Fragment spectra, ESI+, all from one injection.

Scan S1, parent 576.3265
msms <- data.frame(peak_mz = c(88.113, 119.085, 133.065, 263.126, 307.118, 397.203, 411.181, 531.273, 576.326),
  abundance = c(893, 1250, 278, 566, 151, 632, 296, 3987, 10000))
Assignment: Precursor loses C2H7N to 531.273. By mass alone: 119.085 C9H11+, 88.113 C5H14N+. No formula scored well. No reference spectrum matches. Retention 2.1 min.

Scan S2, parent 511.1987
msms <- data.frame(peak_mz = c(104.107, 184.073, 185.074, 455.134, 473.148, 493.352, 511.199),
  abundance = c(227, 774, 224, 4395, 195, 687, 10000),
  ann = c(NA, "C9H12O4+•", NA, "C19H30NaO7P2+ loss of C4H8", NA, NA, "C23H38NaO7P2+ (precursor)"))
Assignment: C23H38NaO7P2+; most likely C23H38O7P2 as [M+Na]+. No structure assigned. Another ion of the same compound would help confirm this. Retention 2.1 min.

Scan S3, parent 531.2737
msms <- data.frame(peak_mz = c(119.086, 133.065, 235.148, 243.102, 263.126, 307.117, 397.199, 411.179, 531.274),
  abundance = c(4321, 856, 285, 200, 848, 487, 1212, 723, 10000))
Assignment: By mass alone: 119.086 C9H11+. Formula candidates: C33H39O6+, score 0.27. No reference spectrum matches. Retention 2.8 min.

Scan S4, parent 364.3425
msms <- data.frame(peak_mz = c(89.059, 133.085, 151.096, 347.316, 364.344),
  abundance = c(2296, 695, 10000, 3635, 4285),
  ann = c(NA, NA, "C6H15O4+", "C20H43O4+ loss of NH3", "C20H46NO4+ (precursor)"))
Assignment: Likely 2-[2-(2-tetradecoxyethoxy)ethoxy]ethanol, CCCCCCCCCCCCCCOCCOCCOCCO or a close isomer (C20H42O4, [M+NH4]+). Retention 2.7 min.
Ranked candidates for C20H42O4 [M+NH4]+: 2-[2-(2-tetradecoxyethoxy)ethoxy]ethanol, CCCCCCCCCCCCCCOCCOCCOCCO (72%); something else (28%)

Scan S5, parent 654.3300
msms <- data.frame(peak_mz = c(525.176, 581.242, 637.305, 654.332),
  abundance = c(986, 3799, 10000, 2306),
  ann = c("C25H35O8P2+", "C29H43O8P2+ loss of C4H11N", "C33H51O8P2+ loss of NH3", "C33H54NO8P2+ (precursor)"))
Assignment: Tentatively CC(C)(C)c1ccc(OP2(=O)OCC3(CO2)COP(=O)(Oc2ccc(C(C)(C)C)cc2C(C)(C)C)OC3)c(C(C)(C)C)c1 (C33H50O8P2, [M+NH4]+). Retention 2.9 min.
Ranked candidates for C33H50O8P2 [M+NH4]+: CC(C)(C)c1ccc(OP2(=O)OCC3(CO2)COP(=O)(Oc2ccc(C(C)(C)C)cc2C(C)(C)C)OC3)c(C(C)(C)C)c1 (63%); something else (37%)

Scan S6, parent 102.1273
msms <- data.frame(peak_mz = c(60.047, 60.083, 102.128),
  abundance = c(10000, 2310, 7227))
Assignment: Best ion formula, uncertain: C6H16N+. Retention 2.9 min.

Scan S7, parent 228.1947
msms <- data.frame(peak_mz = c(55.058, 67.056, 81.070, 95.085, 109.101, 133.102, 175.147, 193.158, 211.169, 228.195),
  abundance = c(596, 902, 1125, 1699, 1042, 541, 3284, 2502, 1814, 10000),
  ann = c(NA, NA, "C6H9+", "C7H11+", "C8H13+", "C10H13+ loss of C3H13NO2", NA, "C13H21O+ loss of H2O + NH3", "C13H23O2+ loss of NH3", "C13H26NO2+ (precursor)"))
Assignment: Ion formula C13H26NO2+; adduct and structure open. Retention 3.0 min.

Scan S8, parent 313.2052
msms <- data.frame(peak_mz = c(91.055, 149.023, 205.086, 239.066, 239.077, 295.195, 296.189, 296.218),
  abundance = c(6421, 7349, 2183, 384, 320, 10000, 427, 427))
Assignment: Precursor loses H2O to 295.195. By mass alone: 91.055 C7H7+. Often a marker: 91.055 (benzyl or tropylium); isomers are possible. No formula scored well. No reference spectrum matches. Retention 2.3 min.

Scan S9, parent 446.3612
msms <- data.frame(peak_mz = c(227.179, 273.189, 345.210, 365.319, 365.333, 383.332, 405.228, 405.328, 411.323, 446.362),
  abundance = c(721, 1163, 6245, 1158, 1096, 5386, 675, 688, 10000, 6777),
  ann = c("C17H23+", NA, NA, "C27H41+ loss of CH7NO3", NA, "C27H43O+ loss of CH5NO2", NA, NA, "C28H43O2+ loss of H2O + NH3", "C28H48NO3+ (precursor)"))
Assignment: C28H48NO3+; most likely C28H44O3 as [M+NH4]+. No structure assigned. Retention 2.4 min.
Ranked candidates for C28H44O3 [M+NH4]+: CC1CCC2(C(=O)O)CCC3C(=CCC4C3(C)CCC3C(C)(C)C(O)CCC34C)C2C1 (33%); CC1CCCC2(C(=O)O)CCC3C(=CCC4C3(C)CCC3C(C)(C)C(O)CCC34C)C12 (14%); C=C(C)C1CCC2(C(=O)O)CCC3C(CCC4C3CCC3C(C)(C)C(O)CCC43C)C12 (4%); CC1C(O)CCC2(C)C1CCC1(C)C3CCC4(C(=O)O)CCC(C)(C)CC4C3=CCC12 (4%); something else (45%)

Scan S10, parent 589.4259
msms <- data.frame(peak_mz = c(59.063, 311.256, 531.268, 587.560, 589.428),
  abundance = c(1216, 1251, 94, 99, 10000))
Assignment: C30H62NaO9+; most likely C30H62O9 as [M+Na]+. No structure assigned. Another ion of the same compound would help confirm this. Retention 2.3 min.

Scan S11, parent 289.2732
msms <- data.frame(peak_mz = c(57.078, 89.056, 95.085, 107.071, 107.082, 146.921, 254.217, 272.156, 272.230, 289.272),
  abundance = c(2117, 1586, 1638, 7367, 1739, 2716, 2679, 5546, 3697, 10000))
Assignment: Best ion formula, uncertain: C17H37O3+. Retention 2.4 min.

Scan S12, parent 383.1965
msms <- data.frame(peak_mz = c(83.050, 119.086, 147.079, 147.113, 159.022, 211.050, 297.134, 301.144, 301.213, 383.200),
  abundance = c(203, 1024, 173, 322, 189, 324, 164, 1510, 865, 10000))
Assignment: By mass alone: 147.113 C6H15N2O2+, 119.086 C9H11+, 83.050 C5H7O+. No formula scored well. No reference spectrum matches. Retention 2.3 min.

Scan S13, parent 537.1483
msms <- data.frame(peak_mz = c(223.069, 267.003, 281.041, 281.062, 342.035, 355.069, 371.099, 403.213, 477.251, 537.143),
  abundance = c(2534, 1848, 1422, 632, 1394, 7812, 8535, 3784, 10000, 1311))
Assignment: Reads as siloxane background ion. Retention 3.0 min.

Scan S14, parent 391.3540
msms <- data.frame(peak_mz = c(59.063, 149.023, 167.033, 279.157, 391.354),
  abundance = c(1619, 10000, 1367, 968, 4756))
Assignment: Best ion formula, uncertain: C21H47N2O4+. Another ion of the same compound would help confirm this. Retention 2.3 min.

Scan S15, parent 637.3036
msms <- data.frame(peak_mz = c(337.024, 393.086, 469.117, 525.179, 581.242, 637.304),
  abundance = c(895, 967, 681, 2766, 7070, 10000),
  ann = c(NA, "C15H23O8P2+", "C21H27O8P2+", "C25H35O8P2+", "C29H43O8P2+ loss of C4H8", "C33H51O8P2+ (precursor)"))
Assignment: Best ion formula, uncertain: C33H51O8P2+. Another ion of the same compound would help confirm this. Retention 2.5 min.

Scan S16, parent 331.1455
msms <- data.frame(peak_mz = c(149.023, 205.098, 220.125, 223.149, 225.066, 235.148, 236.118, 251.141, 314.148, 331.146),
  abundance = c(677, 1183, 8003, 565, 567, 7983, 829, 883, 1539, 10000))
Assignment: Formula candidates: C18H20FN2O3+, score 0.53. The first would be C18H19FN2O3 as [M+H]+. If C18H20FN2O3+: fragment formulas: 251.141 C18H19O+, 235.148 C15H20FO+, 149.023 C8H5O3+. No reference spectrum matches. Retention 2.4 min.

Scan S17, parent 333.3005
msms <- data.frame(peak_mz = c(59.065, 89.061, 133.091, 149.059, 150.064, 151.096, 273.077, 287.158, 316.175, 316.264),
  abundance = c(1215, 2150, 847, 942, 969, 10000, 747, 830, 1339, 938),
  ann = c(NA, NA, NA, NA, NA, "C6H15O4+", NA, NA, NA, NA))
Assignment: C19H41O4+; most likely C19H40O4 as [M+H]+. No structure assigned. Retention 2.3 min.
Ranked candidates for C19H40O4 [M+H]+: 2-[2-(2-tridecoxyethoxy)ethoxy]ethanol, CCCCCCCCCCCCCOCCOCCOCCO (44%); 2-[2-(2-tridecan-6-yloxyethoxy)ethoxy]ethanol, CCCCCCCC(CCCCC)OCCOCCOCCO (4%); 2-[2-[2-(11-methyldodecoxy)ethoxy]ethoxy]ethanol, CC(C)CCCCCCCCCCOCCOCCOCCO (3%); something else (49%)

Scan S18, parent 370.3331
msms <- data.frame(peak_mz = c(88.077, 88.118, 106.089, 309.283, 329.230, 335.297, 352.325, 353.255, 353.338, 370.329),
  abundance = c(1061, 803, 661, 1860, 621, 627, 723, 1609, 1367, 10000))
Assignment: Best ion formula, uncertain: C22H44NO3+. This scan alone may not settle the call. Retention 2.4 min.

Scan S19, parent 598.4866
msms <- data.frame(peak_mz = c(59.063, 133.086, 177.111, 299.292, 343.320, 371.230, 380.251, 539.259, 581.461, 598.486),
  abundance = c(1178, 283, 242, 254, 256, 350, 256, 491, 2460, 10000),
  ann = c(NA, NA, NA, "C19H39O2+", NA, "C16H35O9+", NA, NA, "C31H65O9+ loss of NH3", "C31H68NO9+ (precursor)"))
Assignment: C31H68NO9+; most likely C31H64O9 as [M+NH4]+. No structure assigned. This scan alone may not settle the call. Retention 2.9 min.
Ranked candidates for C31H64O9 [M+NH4]+: CCCCCCCCCCCCCCCOCCOCCOCCOCCOCCOCCOCCOCCO (33%); CC(C)CCCC(C)CCCC(C)CCOCCOCCOCCOCCOCCOCCOCCOCCO (3%); something else (64%)

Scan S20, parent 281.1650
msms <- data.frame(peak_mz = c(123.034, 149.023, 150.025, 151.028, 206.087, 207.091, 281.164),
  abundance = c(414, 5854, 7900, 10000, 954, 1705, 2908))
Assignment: Best ion formula, uncertain: C16H23O4+. What was isolated is the M+2 isotope of that ion. Retention 3.0 min.

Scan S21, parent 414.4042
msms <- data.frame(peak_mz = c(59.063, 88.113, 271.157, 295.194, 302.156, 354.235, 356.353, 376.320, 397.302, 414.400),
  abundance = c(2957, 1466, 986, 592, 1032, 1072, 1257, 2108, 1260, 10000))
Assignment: By mass alone: 88.113 C5H14N+. No formula scored well. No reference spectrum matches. Retention 2.4 min.

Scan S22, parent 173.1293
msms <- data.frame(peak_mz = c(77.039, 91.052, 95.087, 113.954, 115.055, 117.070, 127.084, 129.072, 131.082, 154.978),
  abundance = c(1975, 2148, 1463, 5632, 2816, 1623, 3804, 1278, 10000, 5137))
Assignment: Precursor loses C3H6 to 131.082. By mass alone: 95.087 C7H11+. No formula scored well. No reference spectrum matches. Retention 3.0 min.

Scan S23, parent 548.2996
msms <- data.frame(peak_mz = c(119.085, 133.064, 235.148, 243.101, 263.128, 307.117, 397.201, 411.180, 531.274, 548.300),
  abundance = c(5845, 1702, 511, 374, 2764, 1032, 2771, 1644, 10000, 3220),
  ann = c("C9H11+", "C9H9O+", "C18H19+", NA, "C15H19O4+", "C16H19O6+", "C24H29O5+", "C24H27O6+", "C33H39O6+ loss of NH3", "C33H42NO6+ (precursor)"))
Assignment: C33H42NO6+; most likely C33H38O6 as [M+NH4]+. No structure assigned. Retention 2.2 min.

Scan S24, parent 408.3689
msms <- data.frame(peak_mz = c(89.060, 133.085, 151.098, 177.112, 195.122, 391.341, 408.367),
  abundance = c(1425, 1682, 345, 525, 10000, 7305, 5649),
  ann = c(NA, NA, NA, NA, "C8H19O5+", "C22H47O5+ loss of NH3", "C22H50NO5+ (precursor)"))
Assignment: Tentatively 2-[2-[2-(2-tetradecoxyethoxy)ethoxy]ethoxy]ethanol, CCCCCCCCCCCCCCOCCOCCOCCOCCO or a related isomer (C22H46O5, [M+NH4]+). Retention 2.6 min.
Ranked candidates for C22H46O5 [M+NH4]+: 2-[2-[2-(2-tetradecoxyethoxy)ethoxy]ethoxy]ethanol, CCCCCCCCCCCCCCOCCOCCOCCOCCO (51%); something else (49%)

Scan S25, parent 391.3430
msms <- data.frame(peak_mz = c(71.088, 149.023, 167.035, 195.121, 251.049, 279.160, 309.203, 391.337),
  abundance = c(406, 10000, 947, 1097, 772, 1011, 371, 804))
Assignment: Best ion formula, uncertain: C22H47O5+. Another ion of the same compound would help confirm this. Retention 2.6 min.

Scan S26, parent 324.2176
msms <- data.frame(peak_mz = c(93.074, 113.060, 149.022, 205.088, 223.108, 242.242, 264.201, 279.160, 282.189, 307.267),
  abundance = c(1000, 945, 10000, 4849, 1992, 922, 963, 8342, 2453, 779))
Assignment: Precursor loses C2H7N to 279.160. By mass alone: 113.060 C6H9O2+. No formula scored well. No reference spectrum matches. Retention 2.9 min.

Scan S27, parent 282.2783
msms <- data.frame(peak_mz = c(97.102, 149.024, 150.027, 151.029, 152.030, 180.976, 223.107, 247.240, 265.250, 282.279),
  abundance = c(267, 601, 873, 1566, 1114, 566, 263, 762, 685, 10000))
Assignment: Best ion formula, uncertain: C18H36NO+. This scan alone may not settle the call. Retention 2.8 min.

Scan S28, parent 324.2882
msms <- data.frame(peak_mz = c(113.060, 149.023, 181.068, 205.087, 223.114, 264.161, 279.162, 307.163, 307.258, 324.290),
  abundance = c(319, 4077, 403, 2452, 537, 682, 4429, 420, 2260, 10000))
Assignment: Best ion formula, uncertain: C20H38NO2+. This spectrum alone may not be enough to confirm it. Retention 2.4 min.

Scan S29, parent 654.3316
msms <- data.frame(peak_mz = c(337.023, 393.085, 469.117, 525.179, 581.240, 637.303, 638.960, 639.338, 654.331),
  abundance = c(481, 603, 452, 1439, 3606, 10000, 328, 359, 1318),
  ann = c("C11H15O8P2+", "C15H23O8P2+", "C21H27O8P2+", "C25H35O8P2+", "C29H43O8P2+ loss of C4H11N", "C33H51O8P2+ loss of NH3", NA, NA, "C33H54NO8P2+ (precursor)"))
Assignment: Tentatively CC(C)(C)c1ccc(OP2(=O)OCC3(CO2)COP(=O)(Oc2ccc(C(C)(C)C)cc2C(C)(C)C)OC3)c(C(C)(C)C)c1 (C33H50O8P2, [M+NH4]+). Retention 2.5 min.
Ranked candidates for C33H50O8P2 [M+NH4]+: CC(C)(C)c1ccc(OP2(=O)OCC3(CO2)COP(=O)(Oc2ccc(C(C)(C)C)cc2C(C)(C)C)OC3)c(C(C)(C)C)c1 (63%); something else (37%)

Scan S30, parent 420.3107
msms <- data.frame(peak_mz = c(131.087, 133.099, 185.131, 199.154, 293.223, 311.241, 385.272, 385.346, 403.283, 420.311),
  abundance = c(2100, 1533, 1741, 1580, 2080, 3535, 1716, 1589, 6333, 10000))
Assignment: Ion formula C25H42NO4+; adduct and structure open. Much of the strong signal is not assigned to this ion. Retention 2.1 min.

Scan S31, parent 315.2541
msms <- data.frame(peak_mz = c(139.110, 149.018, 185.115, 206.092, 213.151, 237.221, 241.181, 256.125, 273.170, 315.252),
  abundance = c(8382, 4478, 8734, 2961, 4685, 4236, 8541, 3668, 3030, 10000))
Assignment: Best ion formula, uncertain: C18H35O4+. Retention 2.4 min.

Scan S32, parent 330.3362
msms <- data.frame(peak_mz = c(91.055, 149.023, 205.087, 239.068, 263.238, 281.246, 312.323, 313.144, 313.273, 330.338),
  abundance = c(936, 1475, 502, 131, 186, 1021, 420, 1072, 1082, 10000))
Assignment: Best ion formula, uncertain: C20H44NO2+. Retention 2.5 min.

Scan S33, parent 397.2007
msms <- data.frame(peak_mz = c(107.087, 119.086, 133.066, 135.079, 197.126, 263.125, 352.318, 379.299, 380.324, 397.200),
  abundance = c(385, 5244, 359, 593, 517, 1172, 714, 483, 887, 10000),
  ann = c(NA, "C9H11+", NA, "C9H11O+", NA, NA, NA, NA, NA, "C24H29O5+ (precursor)"))
Assignment: Best ion formula, uncertain: C24H29O5+. This spectrum alone may not be enough to confirm it. Retention 2.2 min.

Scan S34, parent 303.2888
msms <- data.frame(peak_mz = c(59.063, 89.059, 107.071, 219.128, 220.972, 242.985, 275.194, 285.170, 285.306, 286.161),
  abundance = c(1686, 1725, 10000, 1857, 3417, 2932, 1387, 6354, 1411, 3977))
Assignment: Best ion formula, uncertain: C18H39O3+. Retention 2.8 min.

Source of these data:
Sample metadata: run type: pooled QC; method: positive mode QTOF
Data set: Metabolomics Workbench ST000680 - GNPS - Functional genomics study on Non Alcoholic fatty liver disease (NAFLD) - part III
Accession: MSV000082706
